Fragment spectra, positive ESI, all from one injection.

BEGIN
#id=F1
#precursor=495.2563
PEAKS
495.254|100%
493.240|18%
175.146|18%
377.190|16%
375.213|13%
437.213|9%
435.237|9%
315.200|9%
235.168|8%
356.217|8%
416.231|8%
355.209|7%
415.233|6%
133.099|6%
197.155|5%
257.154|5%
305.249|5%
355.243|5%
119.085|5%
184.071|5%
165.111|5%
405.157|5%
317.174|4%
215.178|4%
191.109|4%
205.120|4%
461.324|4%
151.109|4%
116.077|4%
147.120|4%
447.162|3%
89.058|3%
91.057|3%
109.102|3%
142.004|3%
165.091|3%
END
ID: Tentative composition C24H40NaO9+. A better scan would help confirm this. Elutes at 5.3 min.
Peak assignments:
  m/z 89.058 C4H9O2+
  m/z 109.102 C8H13+
  m/z 119.085 C9H11+
  m/z 151.109 C8H16NaO+
  m/z 165.091 C10H13O2+
  m/z 165.111 C7H17O4+
  m/z 197.155 C12H21O2+
  m/z 257.154 C17H21O2+
  m/z 305.249 C20H33O2+
  m/z 317.174 C17H26NaO4+
  m/z 377.190 C19H30NaO6+
  m/z 495.254 precursor

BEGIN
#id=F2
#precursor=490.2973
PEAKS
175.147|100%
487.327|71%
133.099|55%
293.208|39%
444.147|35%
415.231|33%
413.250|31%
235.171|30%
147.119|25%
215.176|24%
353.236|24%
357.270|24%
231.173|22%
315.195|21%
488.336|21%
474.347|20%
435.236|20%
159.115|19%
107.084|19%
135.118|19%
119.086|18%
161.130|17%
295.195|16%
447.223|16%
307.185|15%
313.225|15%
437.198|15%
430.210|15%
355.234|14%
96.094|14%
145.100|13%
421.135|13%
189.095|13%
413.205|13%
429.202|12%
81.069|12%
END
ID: Tentative composition C24H44NO9+. A better scan would help confirm this. Elutes at 5.4 min.

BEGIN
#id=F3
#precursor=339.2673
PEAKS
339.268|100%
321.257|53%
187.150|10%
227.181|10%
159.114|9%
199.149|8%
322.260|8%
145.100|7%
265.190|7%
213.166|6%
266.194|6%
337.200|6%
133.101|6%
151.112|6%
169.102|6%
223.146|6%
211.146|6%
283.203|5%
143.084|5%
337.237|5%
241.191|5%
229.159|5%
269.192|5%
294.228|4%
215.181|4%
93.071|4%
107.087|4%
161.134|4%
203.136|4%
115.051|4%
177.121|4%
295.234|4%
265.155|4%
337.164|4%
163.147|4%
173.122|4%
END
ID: Tentative composition C24H35O+. Elutes at 5.4 min.
Peak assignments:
  m/z 93.071 C7H9+
  m/z 133.101 C10H13+
  m/z 143.084 C11H11+
  m/z 145.100 C11H13+
  m/z 151.112 C10H15O+
  m/z 163.147 C12H19+
  m/z 169.102 C13H13+
  m/z 199.149 C15H19+
  m/z 211.146 C16H19+
  m/z 215.181 C16H23+
  m/z 223.146 C17H19+
  m/z 229.159 C16H21O+
  m/z 283.203 C20H27O+
  m/z 321.257 C24H33+
  m/z 339.268 precursor

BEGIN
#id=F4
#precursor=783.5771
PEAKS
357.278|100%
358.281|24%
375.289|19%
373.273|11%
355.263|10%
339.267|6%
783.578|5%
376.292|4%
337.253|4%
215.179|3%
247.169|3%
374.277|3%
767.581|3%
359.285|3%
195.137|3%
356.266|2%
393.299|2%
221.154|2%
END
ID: [M+H]+ of C48H78O8; a weak lead is CC(CCC(=O)O)C1CCC2C3C(O)CC4CC(OC(=O)CCC(C)C5CCC6C7C(O)CC8CC(O)CCC8(C)C7CC(O)C56C)CCC4(C)C3CCC12C or something close to it. Elutes at 5.4 min.
Peak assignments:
  m/z 337.253 C24H33O+
  m/z 339.267 C24H35O+
  m/z 355.263 C24H35O2+
  m/z 357.278 C24H37O2+
  m/z 373.273 C24H37O3+
  m/z 375.289 C24H39O3+
  m/z 783.578 precursor
Possible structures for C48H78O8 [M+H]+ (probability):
  CC(CCC(=O)O)C1CCC2C3C(O)CC4CC(OC(=O)CCC(C)C5CCC6C7C(O)CC8CC(O)CCC8(C)C7CC(O)C56C)CCC4(C)C3CCC12C 0.38
  CC(CCC(=O)OC1CCC2(C)C(C1)CC(O)C1C2CC(O)C2(C)C(C(C)CCC(=O)O)CCC12)C1CCC2C3CCC4CC(O)CCC4(C)C3CC(O)C12C 0.10
  CC(CCC(=O)OC1CCC2(C)C(C1)CC(O)C1C2CC(O)C2(C)C(C(C)CCC(=O)O)CCC12)C1CCC2C3C(O)CC4CC(O)CCC4(C)C3CCC12C 0.07
  other 0.45

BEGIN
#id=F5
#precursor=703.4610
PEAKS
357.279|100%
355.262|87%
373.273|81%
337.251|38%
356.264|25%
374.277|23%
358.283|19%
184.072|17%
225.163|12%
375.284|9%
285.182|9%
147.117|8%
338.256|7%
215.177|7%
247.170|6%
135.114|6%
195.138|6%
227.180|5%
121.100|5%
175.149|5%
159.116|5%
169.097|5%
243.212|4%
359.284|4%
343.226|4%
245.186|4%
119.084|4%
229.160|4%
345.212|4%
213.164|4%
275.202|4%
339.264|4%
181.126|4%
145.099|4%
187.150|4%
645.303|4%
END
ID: Tentative composition C34H69O14+. What was isolated is the M+2 isotope of that ion. Elutes at 5.4 min.

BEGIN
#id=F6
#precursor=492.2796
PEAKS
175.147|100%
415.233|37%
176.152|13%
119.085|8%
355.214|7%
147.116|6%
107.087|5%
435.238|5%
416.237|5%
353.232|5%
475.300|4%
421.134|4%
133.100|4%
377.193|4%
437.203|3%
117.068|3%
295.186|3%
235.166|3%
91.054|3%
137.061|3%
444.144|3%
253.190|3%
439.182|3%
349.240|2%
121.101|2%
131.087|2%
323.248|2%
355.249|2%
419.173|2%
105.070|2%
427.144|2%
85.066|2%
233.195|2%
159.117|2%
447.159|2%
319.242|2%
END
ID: Ion C23H42NO10+, likely [M+NH4]+ of C23H38O10; structure open. Likely class: Carboxylic acids and derivatives. Elutes at 5.4 min.
Peak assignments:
  m/z 119.085 C9H11+
  m/z 147.116 C11H15+
  m/z 175.147 C13H19+
  m/z 353.232 C20H33O5+
  m/z 415.233 C21H35O8+
Possible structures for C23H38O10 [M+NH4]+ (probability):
  (4,6,7,9-tetraacetyloxy-5-propyldecan-2-yl) acetate, CCCC(C(CC(C)OC(C)=O)OC(C)=O)C(OC(C)=O)C(CC(C)OC(C)=O)OC(C)=O 0.09
  CCCC(CC(CC(CC(CC(C)OC(C)=O)OC(C)=O)OC(C)=O)OC(C)=O)OC(C)=O (in silico) 0.05
  other 0.86

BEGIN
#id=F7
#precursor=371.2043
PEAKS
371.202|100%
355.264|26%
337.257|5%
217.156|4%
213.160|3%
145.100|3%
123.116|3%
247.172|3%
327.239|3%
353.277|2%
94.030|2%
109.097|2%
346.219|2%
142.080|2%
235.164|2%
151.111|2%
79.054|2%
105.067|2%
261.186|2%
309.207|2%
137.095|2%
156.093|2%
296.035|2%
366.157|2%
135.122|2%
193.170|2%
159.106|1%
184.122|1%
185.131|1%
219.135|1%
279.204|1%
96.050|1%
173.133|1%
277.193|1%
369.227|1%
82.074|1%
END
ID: Tentative composition C17H32NaO7+. Another ion of the same compound would help confirm this. Elutes at 5.4 min.

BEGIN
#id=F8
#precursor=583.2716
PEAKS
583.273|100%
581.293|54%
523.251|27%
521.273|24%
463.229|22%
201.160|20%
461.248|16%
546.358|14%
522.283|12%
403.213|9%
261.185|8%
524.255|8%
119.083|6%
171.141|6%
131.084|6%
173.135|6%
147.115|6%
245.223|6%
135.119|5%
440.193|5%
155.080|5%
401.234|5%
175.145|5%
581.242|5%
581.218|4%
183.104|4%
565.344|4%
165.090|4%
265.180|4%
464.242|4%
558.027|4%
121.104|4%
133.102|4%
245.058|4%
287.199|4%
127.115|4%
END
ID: Tentative composition C27H44NaO12+. A better scan would help confirm this. Elutes at 5.5 min.
Peak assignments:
  m/z 133.102 C10H13+
  m/z 261.185 C17H25O2+
  m/z 265.180 C16H25O3+
  m/z 403.213 C16H35O11+
  m/z 521.273 C26H42NaO9+
  m/z 583.273 precursor

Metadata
Organism: Homo sapiens
Instrument: maXis impact HD
Method: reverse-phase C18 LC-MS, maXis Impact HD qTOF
Material: stool (fecal swab)
Extract: 90% ethanol-water
Dataset: American Gut Phase 1 - Metabolomics
MassIVE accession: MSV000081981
